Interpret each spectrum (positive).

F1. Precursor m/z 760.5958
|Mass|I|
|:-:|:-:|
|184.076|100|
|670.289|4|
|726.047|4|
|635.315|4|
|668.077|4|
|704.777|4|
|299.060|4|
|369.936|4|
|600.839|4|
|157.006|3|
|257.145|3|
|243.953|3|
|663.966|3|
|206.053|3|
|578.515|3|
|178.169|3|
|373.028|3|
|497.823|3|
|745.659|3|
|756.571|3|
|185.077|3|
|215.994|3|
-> A weak lead: SM 36:3;O3, C41H79N2O7P, [M+NH4]+. Confidence 0.58. tR 355 s.

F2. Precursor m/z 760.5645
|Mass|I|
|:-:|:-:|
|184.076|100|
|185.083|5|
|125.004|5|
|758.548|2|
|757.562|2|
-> Tentative composition C40H79N3O8P+. Confidence 0.70. tR 401 s.
Candidates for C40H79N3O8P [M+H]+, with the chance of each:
CCCCCCCCCCCCCCCC(=O)OCC(COP(=O)(O)OCC[N+](C)(C)C)OC(=O)CCCCCCCCCCC1(CCCC)N=N1, p=0.13
CCCCCCCCCCCCCC(=O)OCC(COP(=O)(O)OCC[N+](C)(C)C)OC(=O)CCCCC1(CCCCCCCCCCCC)N=N1, p=0.06
CCCCCCCCCCCCCCCC(=O)OCC(COP(=O)(O)OCC[N+](C)(C)C)OC(=O)CCCCC1(CCCCCCCCCC)N=N1, p=0.05
CCCCCCCCCCCCCC(=O)OCC(COP(=O)(O)OCC[N+](C)(C)C)OC(=O)CCCCCCCCCCCCC1(CCCC)N=N1, p=0.05
something else, p=0.71

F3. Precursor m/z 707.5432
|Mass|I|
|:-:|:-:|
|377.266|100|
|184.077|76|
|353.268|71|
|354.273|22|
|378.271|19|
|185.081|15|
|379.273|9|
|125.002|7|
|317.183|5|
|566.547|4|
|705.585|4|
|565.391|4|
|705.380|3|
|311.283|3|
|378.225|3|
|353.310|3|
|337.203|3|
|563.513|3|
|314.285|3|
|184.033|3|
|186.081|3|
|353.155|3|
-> Tentative composition C38H77NO8P+. What was isolated is the M+1 isotope of that ion. Confidence 0.59. tR 406 s.

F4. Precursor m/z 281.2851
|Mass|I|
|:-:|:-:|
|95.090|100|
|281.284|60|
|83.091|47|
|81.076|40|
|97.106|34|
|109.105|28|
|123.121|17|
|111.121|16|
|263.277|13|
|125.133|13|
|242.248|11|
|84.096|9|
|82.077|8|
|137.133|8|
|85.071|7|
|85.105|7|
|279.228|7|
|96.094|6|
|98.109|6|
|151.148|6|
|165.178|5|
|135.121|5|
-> Tentative composition C19H37O+. Much of the strong signal is not assigned to this ion. tR 410 s.

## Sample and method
Species: Homo sapiens
Mass spectrometer: impact
Study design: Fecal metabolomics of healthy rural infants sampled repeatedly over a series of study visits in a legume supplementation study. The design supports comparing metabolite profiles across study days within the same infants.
Time: day 0
Material: feces
Extract: ethanol-water (9:1)
Method: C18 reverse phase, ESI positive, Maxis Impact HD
Clinical group: healthy
Title: Malawi Legume Study
Accession: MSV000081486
